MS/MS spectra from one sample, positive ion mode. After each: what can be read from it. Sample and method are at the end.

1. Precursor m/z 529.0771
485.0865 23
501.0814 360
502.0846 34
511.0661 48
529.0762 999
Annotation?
Best ion formula, uncertain: C28H17O11+. (p = 0.68). Retention time: 37.8 min.
Annotated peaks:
529.0762 = C28H17O11+ precursor
511.0661 = C28H15O10+ (H2O lost)
501.0814 = C27H17O10+ (CO lost)
485.0865 = C27H17O9+ (CO2 lost)

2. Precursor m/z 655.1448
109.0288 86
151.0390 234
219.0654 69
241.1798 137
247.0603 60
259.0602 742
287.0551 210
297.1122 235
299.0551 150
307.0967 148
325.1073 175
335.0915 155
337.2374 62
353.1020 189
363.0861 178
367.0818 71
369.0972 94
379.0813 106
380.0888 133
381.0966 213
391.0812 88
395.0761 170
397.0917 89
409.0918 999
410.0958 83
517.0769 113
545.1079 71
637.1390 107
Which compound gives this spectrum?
Best ion formula, uncertain: C35H27O13+. (p = 0.65). Retention time: 37.8 min.
Annotated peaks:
637.1390 = C35H25O12+ (H2O lost)
545.1079 = C29H21O11+ (C6H6O2 lost)
517.0769 = C27H17O11+ (C8H10O2 lost)
409.0918 = C22H17O8+
397.0917 = C21H17O8+
395.0761 = C21H15O8+
391.0812 = C22H15O7+
381.0966 = C21H17O7+
380.0888 = C21H16O7+•
379.0813 = C21H15O7+
369.0972 = C20H17O7+
367.0818 = C20H15O7+
363.0861 = C21H15O6+
353.1020 = C20H17O6+
335.0915 = C20H15O5+
325.1073 = C19H17O5+
307.0967 = C19H15O4+
299.0551 = C16H11O6+
297.1122 = C18H17O4+
287.0551 = C15H11O6+
259.0602 = C14H11O5+
247.0603 = C13H11O5+
219.0654 = C12H11O4+
151.0390 = C8H7O3+
109.0288 = C6H5O2+

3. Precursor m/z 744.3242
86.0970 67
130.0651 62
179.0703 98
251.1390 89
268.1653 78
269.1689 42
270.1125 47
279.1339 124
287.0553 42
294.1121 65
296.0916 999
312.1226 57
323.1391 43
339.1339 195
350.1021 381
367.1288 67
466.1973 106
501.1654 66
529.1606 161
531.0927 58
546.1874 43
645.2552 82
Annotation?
By mass alone: 130.0651 C9H8N+, 86.0970 C5H12N+. Retention time: 37.8 min.

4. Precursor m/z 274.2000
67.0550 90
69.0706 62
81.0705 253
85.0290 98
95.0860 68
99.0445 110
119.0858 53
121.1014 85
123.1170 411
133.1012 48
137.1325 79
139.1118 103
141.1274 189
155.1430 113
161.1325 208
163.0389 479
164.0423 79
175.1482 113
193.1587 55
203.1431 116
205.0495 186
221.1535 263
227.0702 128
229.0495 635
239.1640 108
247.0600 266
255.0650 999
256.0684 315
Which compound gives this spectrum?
Neutral losses: H2O + NH3 to 239.1640. By mass alone: 137.1325 C10H17+, 123.1170 C9H15+, 99.0445 C5H7O2+, 95.0860 C7H11+, 85.0290 C4H5O2+, 81.0705 C6H9+, 69.0706 C5H9+, 67.0550 C5H7+. Retention time: 37.8 min.

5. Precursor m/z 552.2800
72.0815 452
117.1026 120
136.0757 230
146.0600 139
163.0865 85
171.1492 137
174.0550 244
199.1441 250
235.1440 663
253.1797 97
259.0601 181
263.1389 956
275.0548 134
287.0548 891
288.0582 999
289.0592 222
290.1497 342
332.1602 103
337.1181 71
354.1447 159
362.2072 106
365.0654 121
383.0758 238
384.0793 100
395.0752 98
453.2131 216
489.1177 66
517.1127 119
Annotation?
By mass alone: 117.1026 C5H13N2O+, 72.0815 C4H10N+. Retention time: 37.9 min.

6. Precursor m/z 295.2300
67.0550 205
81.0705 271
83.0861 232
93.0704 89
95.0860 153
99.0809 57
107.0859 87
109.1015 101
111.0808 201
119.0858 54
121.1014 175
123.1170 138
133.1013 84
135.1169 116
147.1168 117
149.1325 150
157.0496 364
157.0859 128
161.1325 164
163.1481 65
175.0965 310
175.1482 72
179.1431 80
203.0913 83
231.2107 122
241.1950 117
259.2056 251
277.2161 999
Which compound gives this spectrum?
By mass alone: 95.0860 C7H11+, 93.0704 C7H9+, 83.0861 C6H11+, 81.0705 C6H9+, 67.0550 C5H7+. Retention time: 37.9 min.

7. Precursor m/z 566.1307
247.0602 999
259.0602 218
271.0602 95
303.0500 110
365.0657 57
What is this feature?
Likely formula C28H20O12 ([M+NH4]+, ion C28H24NO12+). (p = 0.85). Retention time: 38.0 min.
Annotated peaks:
365.0657 = C20H13O7+
303.0500 = C15H11O7+
271.0602 = C15H11O5+
259.0602 = C14H11O5+
247.0602 = C13H11O5+

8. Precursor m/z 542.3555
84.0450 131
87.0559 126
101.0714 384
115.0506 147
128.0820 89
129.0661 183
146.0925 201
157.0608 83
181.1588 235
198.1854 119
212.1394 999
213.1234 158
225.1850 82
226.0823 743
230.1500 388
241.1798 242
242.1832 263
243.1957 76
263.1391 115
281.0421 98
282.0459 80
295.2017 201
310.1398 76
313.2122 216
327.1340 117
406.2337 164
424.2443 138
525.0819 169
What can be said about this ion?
Tentatively CCCCCCCCCC(O)CC(=O)NC(CC(N)=O)C(=O)NC(CCC(N)=O)C(=O)NC(C=O)C(C)C or a related isomer (C26H47N5O7, [M+H]+). (p = 0.52). Retention time: 38.0 min.
Possible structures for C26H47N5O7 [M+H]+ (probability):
CCCCCCCCCC(O)CC(=O)NC(CC(N)=O)C(=O)NC(CCC(N)=O)C(=O)NC(C=O)C(C)C (0.37)
other (0.63)
Annotated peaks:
424.2443 = C21H34N3O6+ (C5H14N2O lost)
313.2122 = C16H29N2O4+
310.1398 = C14H20N3O5+
295.2017 = C16H27N2O3+
281.0421 = C11H9N2O7+
263.1391 = C14H19N2O3+
243.1957 = C14H27O3+
241.1798 = C14H25O3+
230.1500 = C10H20N3O3+
226.0823 = C9H12N3O4+
225.1850 = C14H25O2+
213.1234 = C10H17N2O3+
212.1394 = C10H18N3O2+
198.1854 = C12H24NO+
181.1588 = C12H21O+
157.0608 = C6H9N2O3+
146.0925 = C5H12N3O2+
129.0661 = C5H9N2O2+
128.0820 = C5H10N3O+
115.0506 = C4H7N2O2+
101.0714 = C4H9N2O+
87.0559 = C3H7N2O+
84.0450 = C4H6NO+

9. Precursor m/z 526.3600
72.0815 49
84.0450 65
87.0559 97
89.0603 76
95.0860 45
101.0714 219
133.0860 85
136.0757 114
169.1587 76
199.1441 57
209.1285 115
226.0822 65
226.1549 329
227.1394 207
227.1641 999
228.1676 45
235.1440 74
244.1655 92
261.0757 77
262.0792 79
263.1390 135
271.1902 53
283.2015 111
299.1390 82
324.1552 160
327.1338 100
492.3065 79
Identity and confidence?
Likely formula C26H47N5O6 ([M+H]+, ion C26H48N5O6+). (p = 0.75). Retention time: 38.0 min.
Annotated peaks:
324.1552 = C15H22N3O5+
263.1390 = C14H19N2O3+
262.0792 = C7H12N5O6+
261.0757 = C14H13O5+
244.1655 = C11H22N3O3+
235.1440 = C13H19N2O2+
227.1641 = C13H23O3+
227.1394 = C11H19N2O3+
226.1549 = C11H20N3O2+
226.0822 = C9H12N3O4+
209.1285 = C11H17N2O2+
199.1441 = C10H19N2O2+
169.1587 = C11H21O+
136.0757 = C8H10NO+
101.0714 = C4H9N2O+
95.0860 = C7H11+
87.0559 = C3H7N2O+
84.0450 = C4H6NO+
72.0815 = C4H10N+

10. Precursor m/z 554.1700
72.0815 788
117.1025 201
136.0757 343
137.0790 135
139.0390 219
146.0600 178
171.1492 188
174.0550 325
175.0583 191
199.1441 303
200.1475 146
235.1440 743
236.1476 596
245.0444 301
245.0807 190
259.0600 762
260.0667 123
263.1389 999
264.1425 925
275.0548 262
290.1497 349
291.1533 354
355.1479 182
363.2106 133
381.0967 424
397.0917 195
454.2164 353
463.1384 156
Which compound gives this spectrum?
By mass alone: 117.1025 C5H13N2O+, 72.0815 C4H10N+. Retention time: 38.2 min.

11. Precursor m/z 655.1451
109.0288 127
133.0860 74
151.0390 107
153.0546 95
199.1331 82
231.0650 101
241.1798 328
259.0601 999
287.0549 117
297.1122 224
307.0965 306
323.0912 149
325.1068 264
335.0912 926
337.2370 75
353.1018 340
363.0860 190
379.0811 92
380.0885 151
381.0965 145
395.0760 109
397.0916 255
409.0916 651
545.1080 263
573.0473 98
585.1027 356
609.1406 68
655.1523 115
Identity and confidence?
Best ion formula, uncertain: C35H27O13+. (p = 0.65). Retention time: 38.3 min.
Annotated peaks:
655.1523 = C35H27O13+ precursor
609.1406 = C34H25O11+ (CH2O2 lost)
585.1027 = C31H21O12+ (C4H6O lost)
545.1080 = C29H21O11+ (C6H6O2 lost)
409.0916 = C22H17O8+
397.0916 = C21H17O8+
395.0760 = C21H15O8+
381.0965 = C21H17O7+
380.0885 = C21H16O7+•
379.0811 = C21H15O7+
363.0860 = C21H15O6+
353.1018 = C20H17O6+
335.0912 = C20H15O5+
325.1068 = C19H17O5+
323.0912 = C19H15O5+
307.0965 = C19H15O4+
297.1122 = C18H17O4+
287.0549 = C15H11O6+
259.0601 = C14H11O5+
231.0650 = C13H11O4+
153.0546 = C8H9O3+
151.0390 = C8H7O3+
109.0288 = C6H5O2+

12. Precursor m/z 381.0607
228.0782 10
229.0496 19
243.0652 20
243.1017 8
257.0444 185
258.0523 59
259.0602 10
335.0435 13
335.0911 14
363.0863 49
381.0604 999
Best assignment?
Candidate ion formulas, none certain: C20H13O8+ 0.89. Top candidate: [M+H]+ of C20H12O8. Assuming C20H13O8+: main product ions: 257.0444 C14H9O5+, 229.0496 C13H9O4+. Retention time: 38.4 min.

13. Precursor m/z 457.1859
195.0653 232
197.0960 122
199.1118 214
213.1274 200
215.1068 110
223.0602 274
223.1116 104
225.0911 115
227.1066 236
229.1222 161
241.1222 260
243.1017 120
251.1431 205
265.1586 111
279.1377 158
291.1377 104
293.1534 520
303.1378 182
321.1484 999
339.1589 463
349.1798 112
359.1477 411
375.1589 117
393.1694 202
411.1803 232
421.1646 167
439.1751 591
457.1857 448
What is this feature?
Probably not a sample metabolite as such: calcium adduct ion, CaC16H35NO11+. (p = 0.63). Retention time: 38.4 min.

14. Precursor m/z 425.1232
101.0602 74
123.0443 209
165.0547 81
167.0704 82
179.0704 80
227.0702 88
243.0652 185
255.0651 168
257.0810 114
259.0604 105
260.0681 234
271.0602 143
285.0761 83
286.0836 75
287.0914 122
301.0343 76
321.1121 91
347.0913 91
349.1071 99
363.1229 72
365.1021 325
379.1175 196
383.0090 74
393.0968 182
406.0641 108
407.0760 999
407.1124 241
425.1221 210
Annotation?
Likely formula C23H20O8 ([M+H]+, ion C23H21O8+). (p = 0.84). Retention time: 38.4 min.
Annotated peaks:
425.1221 = C23H21O8+ precursor
407.1124 = C23H19O7+ (H2O lost)
393.0968 = C22H17O7+ (CH4O lost)
379.1175 = C22H19O6+ (CH2O2 lost)
365.1021 = C21H17O6+ (C2H4O2 lost)
363.1229 = C22H19O5+ (CH2O3 lost)
349.1071 = C21H17O5+ (C2H4O3 lost)
347.0913 = C21H15O5+ (C2H6O3 lost)
321.1121 = C20H17O4+ (C3H4O4 lost)
301.0343 = C15H9O7+ (C8H12O lost)
287.0914 = C16H15O5+ (C7H6O3 lost)
285.0761 = C16H13O5+ (C7H8O3 lost)
271.0602 = C15H11O5+ (C8H10O3 lost)
260.0681 = C14H12O5+•
259.0604 = C14H11O5+ (C9H10O3 lost)
257.0810 = C15H13O4+ (C8H8O4 lost)
255.0651 = C15H11O4+ (C8H10O4 lost)
243.0652 = C14H11O4+ (C9H10O4 lost)
227.0702 = C14H11O3+ (C9H10O5 lost)
179.0704 = C10H11O3+
167.0704 = C9H11O3+
165.0547 = C9H9O3+
123.0443 = C7H7O2+
101.0602 = C5H9O2+

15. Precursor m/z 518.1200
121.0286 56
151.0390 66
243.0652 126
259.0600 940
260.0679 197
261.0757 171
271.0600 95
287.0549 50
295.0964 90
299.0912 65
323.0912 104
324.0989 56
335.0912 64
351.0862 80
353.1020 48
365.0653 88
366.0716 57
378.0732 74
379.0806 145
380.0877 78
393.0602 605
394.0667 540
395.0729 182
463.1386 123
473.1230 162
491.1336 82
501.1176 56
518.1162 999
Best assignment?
Candidate ion formulas, none certain: C26H20N3O9+ 0.33. Retention time: 38.4 min.

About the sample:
Species: Aspergillus nidulans
Acquired on: Q Exactive
Preparation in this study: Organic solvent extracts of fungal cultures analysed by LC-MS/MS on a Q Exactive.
Extract: organic solvent extract
Strain: FGSC A4
Genotype: rpdA knockdown
Project: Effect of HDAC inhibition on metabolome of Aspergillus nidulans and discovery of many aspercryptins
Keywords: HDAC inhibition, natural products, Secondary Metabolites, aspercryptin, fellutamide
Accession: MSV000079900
